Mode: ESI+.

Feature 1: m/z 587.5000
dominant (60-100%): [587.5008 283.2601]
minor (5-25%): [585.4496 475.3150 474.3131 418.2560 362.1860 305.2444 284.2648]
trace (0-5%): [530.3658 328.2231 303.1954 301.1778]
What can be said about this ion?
Best ion formula, uncertain: C36H68NaO4+. Much of the strong signal is not assigned to this ion. tR 11.5 min.

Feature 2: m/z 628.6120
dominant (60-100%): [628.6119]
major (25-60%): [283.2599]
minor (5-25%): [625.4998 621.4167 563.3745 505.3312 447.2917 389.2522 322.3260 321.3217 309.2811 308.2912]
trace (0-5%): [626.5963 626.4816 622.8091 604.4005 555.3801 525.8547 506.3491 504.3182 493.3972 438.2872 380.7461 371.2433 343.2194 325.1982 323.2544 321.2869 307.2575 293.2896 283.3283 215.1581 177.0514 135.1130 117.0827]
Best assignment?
C41H78N3O+; most likely C41H78N3O as [M]+. No structure assigned. tR 11.2 min.

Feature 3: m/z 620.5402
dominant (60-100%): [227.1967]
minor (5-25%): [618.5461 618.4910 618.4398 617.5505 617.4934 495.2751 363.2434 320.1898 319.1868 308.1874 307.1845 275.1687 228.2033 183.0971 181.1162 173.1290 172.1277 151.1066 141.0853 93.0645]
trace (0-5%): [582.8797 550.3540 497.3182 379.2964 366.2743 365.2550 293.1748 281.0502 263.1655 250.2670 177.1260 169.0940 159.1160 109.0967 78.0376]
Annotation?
Best ion formula, uncertain: C35H74NO7+. A better scan would help confirm this. Much of the strong signal is not assigned to this ion. tR 11.3 min.

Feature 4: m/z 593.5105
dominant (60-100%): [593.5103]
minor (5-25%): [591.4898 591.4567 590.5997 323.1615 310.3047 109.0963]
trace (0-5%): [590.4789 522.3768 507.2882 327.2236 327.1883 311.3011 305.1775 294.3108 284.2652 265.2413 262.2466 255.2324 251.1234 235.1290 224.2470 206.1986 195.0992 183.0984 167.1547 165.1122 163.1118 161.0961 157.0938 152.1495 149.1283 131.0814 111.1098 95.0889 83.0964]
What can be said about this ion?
Best ion formula, uncertain: C35H70NaO5+. Another ion of the same compound would help confirm this. tR 11.3 min.

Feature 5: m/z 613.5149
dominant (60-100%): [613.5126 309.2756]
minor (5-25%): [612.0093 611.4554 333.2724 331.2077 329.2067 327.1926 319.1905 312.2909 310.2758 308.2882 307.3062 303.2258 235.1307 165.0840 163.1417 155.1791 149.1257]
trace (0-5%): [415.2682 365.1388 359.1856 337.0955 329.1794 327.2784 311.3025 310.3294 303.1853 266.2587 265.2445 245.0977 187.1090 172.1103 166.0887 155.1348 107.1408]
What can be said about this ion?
C38H70NaO4+; most likely C38H70O4 as [M+Na]+. No structure assigned. Estimated probability 0.85. tR 11.4 min.
Chance of each structure for C38H70O4 [M+Na]+: Polyoxyethylene dioleate, CCCCCCCCC=CCCCCCCCC(=O)OCCOC(=O)CCCCCCCC=CCCCCCCCC: 0.46; Coixenolide, CCCCCCC=CCCCCCCCCCC(=O)OC(C)C(C)OC(=O)CCCCCCCC=CCCCCCC: 0.14; none of these: 0.40
Peaks: 155.1791 C11H23+; 187.1090 C11H16NaO+; 235.1307 C12H20NaO3+; 309.2756 C18H38NaO2+; 329.2067 C19H30NaO3+; 613.5126 C38H70NaO4+ (precursor)

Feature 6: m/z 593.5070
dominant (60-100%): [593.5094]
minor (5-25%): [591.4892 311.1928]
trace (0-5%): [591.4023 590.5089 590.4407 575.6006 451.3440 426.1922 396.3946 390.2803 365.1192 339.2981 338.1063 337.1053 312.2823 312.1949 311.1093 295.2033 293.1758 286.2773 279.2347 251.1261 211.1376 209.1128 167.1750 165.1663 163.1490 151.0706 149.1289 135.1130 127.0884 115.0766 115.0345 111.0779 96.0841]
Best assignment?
Best ion formula, uncertain: C35H70NaO5+. Another ion of the same compound would help confirm this. tR 11.4 min.

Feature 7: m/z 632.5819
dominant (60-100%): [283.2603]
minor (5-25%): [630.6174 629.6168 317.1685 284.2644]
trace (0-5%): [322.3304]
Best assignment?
Composition C37H78NO6+; not identified further. A better scan would help confirm this. Much of the strong signal is not assigned to this ion. tR 11.4 min.

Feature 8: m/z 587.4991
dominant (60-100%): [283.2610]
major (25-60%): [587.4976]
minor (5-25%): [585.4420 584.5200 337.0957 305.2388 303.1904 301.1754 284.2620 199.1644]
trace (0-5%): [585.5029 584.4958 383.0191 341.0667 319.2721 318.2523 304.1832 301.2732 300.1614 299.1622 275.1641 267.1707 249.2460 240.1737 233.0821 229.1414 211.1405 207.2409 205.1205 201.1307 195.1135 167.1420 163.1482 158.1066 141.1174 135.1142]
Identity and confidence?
Best ion formula, uncertain: C36H68NaO4+. Estimated probability 0.80. tR 11.5 min.
Peaks: 163.1482 C12H19+; 283.2610 C18H35O2+; 301.2732 C18H37O3+; 587.4976 C36H68NaO4+ (precursor)

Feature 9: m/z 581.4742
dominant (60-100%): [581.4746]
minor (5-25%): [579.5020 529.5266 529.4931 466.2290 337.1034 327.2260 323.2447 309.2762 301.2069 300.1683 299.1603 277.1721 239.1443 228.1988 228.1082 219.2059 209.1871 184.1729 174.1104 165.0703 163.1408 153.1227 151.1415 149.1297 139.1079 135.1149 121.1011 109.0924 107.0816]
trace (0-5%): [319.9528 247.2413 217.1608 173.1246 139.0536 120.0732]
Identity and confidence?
Best ion formula, uncertain: C33H66NaO6+. Another ion of the same compound would help confirm this. tR 11.5 min.

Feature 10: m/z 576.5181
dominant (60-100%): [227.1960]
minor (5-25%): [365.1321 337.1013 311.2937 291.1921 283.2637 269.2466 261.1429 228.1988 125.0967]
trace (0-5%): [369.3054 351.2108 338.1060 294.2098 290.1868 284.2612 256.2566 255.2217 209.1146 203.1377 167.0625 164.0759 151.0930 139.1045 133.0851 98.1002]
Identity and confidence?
C33H70NO6+; most likely C33H66O6 as [M+NH4]+. No structure assigned. Much of the strong signal is not assigned to this ion. tR 11.6 min.

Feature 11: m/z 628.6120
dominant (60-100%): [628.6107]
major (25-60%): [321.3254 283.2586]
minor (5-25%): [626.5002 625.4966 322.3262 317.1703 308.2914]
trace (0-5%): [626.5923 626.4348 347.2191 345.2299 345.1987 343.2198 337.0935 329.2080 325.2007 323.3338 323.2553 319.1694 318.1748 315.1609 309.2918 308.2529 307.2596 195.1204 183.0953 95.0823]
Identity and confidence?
C41H78N3O+; most likely C41H78N3O as [M]+. No structure assigned. tR 11.4 min.

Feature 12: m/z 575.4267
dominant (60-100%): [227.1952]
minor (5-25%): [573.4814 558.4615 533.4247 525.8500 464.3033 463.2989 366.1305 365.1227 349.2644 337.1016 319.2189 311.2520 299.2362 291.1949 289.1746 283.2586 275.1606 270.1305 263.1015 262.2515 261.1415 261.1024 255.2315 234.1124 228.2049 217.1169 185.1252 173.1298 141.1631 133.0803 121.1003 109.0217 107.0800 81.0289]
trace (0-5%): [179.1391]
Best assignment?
Best ion formula, uncertain: C35H59O6+. A better scan would help confirm this. Much of the strong signal is not assigned to this ion. tR 11.5 min.

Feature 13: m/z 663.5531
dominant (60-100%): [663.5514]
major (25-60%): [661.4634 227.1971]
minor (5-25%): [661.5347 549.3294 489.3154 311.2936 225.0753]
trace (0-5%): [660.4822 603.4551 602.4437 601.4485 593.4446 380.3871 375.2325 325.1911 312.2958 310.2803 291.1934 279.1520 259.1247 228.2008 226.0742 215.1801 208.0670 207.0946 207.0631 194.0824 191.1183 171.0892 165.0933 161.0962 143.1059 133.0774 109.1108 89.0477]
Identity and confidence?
Best ion formula, uncertain: C41H75O6+. A better scan would help confirm this. tR 11.2 min.

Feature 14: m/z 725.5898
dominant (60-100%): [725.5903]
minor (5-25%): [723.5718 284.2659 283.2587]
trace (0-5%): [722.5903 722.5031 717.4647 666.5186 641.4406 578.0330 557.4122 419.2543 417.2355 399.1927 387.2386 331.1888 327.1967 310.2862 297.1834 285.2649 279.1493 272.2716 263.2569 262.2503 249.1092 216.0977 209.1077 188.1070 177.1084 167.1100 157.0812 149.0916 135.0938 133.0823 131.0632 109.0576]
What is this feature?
Best ion formula, uncertain: C41H82NaO8+. Another ion of the same compound would help confirm this. tR 11.3 min.

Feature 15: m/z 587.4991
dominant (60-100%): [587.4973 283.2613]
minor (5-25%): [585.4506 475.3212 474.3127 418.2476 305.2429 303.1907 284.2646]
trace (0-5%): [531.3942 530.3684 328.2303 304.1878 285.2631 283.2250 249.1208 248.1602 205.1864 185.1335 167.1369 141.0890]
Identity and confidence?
Best ion formula, uncertain: C36H68NaO4+. Estimated probability 0.80. tR 11.6 min.
Peaks: 283.2613 C18H35O2+; 303.1907 C17H28NaO3+; 305.2429 C18H34NaO2+; 587.4973 C36H68NaO4+ (precursor)

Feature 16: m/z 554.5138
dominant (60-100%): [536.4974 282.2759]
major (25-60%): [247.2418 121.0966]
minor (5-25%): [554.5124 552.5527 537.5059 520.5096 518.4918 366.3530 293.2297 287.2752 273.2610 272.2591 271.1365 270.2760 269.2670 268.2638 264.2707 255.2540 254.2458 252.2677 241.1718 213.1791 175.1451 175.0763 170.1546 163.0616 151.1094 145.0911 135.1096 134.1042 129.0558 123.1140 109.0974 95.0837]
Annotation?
Composition C34H68NO4+; not identified further. Much of the strong signal is not assigned to this ion. tR 11.3 min.

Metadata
Organism or sample type: Homo sapiens
Instrument: maXis
Study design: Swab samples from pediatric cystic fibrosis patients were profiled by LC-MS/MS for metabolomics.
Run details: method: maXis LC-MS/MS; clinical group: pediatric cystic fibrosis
Project: Pediatric CF samples
Tags: Cystic fibrosis, pediatric
